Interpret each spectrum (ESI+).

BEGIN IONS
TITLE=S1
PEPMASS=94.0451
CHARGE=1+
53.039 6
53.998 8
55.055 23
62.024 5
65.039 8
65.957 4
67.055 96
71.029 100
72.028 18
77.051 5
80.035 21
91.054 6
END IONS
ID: Unassigned. Retention 2.8 min.

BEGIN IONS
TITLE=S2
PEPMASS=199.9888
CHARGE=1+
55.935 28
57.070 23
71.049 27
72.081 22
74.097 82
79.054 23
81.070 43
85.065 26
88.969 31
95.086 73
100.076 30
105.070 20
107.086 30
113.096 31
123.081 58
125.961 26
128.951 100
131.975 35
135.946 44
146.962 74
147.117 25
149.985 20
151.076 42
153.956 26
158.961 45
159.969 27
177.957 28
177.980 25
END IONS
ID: Probably not a sample metabolite as such: iron adduct ion, FeC6H7N3Na+. Retention 2.9 min.

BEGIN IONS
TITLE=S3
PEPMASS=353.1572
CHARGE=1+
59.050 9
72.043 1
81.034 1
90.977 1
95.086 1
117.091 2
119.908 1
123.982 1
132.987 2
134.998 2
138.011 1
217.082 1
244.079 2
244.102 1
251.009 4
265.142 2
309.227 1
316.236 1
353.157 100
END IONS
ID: Small ions: 117.091 C6H13O2+, 95.086 C7H11+, 59.050 C3H7O+. Retention 2.9 min.

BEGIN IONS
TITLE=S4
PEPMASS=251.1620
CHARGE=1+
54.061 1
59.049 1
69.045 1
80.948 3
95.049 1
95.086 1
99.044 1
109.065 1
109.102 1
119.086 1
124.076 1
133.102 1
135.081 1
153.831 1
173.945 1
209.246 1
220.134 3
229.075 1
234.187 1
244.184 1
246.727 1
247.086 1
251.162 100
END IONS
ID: Small ions: 109.102 C8H13+, 95.086 C7H11+, 59.049 C3H7O+. Retention 2.9 min.

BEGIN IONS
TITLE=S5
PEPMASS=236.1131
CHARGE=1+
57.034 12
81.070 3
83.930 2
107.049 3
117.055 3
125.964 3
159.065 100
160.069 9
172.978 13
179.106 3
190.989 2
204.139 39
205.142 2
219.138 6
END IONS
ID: Tentatively triacetin, CC(=O)OCC(COC(C)=O)OC(C)=O (C9H14O6, [M+NH4]+). Retention 2.9 min.
Ranked candidates for C9H14O6 [M+NH4]+: 0.52 triacetin, CC(=O)OCC(COC(C)=O)OC(C)=O | 0.48 something else

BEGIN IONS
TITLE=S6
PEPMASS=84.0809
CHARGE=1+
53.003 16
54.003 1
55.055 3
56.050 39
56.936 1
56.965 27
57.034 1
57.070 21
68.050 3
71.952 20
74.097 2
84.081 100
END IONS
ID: Losses from the precursor: HCN to 57.070, C2H4 to 56.050. Assigned ions: 57.070 C4H9+, 56.050 C3H6N+. The ion is C5H10N+. Retention 2.8 min.

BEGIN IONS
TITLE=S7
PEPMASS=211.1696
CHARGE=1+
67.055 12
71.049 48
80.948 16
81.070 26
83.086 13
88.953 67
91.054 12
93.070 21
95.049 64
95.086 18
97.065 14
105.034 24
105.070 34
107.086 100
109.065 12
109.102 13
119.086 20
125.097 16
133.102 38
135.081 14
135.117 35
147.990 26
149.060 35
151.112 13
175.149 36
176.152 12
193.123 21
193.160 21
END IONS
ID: Losses from the precursor: H2O to 193.160, 2 H2O to 175.149. Fragments: 175.149 C13H19+, 135.117 C10H15+, 133.102 C10H13+, 107.086 C8H11+, 95.049 C6H7O+, 71.049 C4H7O+. C13H23O2+; most likely C13H22O2 as [M+H]+. No structure assigned. Retention 2.9 min.

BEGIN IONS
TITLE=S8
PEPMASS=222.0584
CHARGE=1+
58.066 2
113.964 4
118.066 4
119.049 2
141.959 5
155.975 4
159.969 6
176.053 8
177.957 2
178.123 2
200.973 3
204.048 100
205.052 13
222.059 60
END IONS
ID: Losses from the precursor: H2O to 204.048. C11H12NO2S+; most likely C11H11NO2S as [M+H]+. No structure assigned. Retention 2.9 min.

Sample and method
Species: Mus musculus
Acquired on: Q Exactive
Time: 10 weeks
Material: blood plasma
Title: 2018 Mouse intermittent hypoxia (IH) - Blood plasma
